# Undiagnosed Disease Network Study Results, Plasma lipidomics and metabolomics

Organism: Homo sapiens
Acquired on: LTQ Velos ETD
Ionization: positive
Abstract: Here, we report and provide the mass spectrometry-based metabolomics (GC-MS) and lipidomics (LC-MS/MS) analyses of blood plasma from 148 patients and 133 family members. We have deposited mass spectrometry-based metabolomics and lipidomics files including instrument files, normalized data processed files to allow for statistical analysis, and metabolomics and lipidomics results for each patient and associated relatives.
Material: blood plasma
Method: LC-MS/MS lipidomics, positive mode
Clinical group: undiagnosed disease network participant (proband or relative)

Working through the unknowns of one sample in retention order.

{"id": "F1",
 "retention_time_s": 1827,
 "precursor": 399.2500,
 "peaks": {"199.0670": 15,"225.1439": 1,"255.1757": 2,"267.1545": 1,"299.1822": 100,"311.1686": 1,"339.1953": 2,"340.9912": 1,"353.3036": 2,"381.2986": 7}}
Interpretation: The ion is C18H40O7P+. A better scan would help confirm this. Some main peaks are unassigned, so the spectrum may be mixed.

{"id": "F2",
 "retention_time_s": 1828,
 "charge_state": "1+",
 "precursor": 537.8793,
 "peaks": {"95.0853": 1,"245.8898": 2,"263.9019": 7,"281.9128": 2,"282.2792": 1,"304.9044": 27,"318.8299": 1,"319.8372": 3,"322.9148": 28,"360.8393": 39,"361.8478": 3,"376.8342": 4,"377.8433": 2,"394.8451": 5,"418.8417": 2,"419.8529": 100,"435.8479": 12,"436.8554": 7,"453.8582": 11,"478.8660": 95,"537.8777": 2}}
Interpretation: Likely inorganic or metal-containing ion. (p = 0.80)

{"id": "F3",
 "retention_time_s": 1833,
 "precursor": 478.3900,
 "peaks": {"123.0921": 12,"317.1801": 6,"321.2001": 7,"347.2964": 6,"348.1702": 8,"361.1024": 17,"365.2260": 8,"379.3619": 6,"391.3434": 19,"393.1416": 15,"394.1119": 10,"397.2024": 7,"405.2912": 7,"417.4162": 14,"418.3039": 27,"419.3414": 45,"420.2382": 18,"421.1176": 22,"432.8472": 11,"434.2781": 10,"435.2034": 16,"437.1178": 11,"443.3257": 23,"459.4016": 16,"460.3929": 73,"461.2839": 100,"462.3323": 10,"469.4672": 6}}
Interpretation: Best ion formula, uncertain: C29H52NO4+. A better scan would help confirm this.

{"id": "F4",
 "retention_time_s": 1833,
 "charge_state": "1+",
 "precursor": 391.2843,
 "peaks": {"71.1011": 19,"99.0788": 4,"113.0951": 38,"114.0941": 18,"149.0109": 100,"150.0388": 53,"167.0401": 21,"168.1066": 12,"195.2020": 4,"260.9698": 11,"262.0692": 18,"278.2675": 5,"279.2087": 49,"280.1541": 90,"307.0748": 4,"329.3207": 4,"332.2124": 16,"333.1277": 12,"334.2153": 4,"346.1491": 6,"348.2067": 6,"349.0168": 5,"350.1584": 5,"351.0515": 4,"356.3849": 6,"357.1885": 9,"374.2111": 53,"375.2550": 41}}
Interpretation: The ion is C24H39O4+. A better scan would help confirm this. Some main peaks are unassigned, so the spectrum may be mixed.

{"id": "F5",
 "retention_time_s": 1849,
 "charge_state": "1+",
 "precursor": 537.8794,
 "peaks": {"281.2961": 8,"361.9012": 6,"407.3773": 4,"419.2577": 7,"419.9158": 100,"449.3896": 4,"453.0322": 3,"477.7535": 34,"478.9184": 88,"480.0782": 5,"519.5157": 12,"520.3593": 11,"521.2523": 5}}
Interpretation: Likely inorganic or metal-containing ion. A better scan would help confirm this. (p = 0.78)

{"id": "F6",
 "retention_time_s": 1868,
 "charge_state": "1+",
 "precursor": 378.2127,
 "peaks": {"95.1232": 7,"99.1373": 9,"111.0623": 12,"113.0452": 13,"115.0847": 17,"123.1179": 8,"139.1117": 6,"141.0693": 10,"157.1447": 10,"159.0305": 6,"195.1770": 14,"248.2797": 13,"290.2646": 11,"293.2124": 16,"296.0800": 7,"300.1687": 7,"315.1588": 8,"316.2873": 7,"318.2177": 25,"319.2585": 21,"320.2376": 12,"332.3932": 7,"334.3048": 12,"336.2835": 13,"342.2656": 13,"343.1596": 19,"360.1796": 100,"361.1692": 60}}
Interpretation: Small ions: 157.1447 C7H17N4+, 141.0693 C11H9+, 139.1117 C9H15O+.

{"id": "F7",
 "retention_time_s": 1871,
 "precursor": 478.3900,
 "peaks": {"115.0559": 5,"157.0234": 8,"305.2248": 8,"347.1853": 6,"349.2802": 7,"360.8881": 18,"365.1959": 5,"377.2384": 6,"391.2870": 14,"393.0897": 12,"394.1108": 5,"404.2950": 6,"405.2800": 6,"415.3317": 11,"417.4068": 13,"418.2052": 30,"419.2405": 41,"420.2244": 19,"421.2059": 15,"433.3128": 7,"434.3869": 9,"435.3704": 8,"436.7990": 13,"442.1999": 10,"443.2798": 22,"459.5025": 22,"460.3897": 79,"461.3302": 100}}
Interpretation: Best ion formula, uncertain: C29H52NO4+. A better scan would help confirm this.

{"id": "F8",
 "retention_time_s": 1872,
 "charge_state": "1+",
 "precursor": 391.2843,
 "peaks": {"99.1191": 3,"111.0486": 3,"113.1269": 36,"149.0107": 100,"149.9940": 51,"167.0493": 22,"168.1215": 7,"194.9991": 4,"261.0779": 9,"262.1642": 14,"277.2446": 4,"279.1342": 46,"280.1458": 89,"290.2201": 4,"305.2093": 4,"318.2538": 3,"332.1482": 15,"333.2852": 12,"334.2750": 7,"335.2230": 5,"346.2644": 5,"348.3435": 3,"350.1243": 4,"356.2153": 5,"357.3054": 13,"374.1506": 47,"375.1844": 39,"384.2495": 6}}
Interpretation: The ion is C24H39O4+. A better scan would help confirm this. Some main peaks are unassigned, so the spectrum may be mixed.
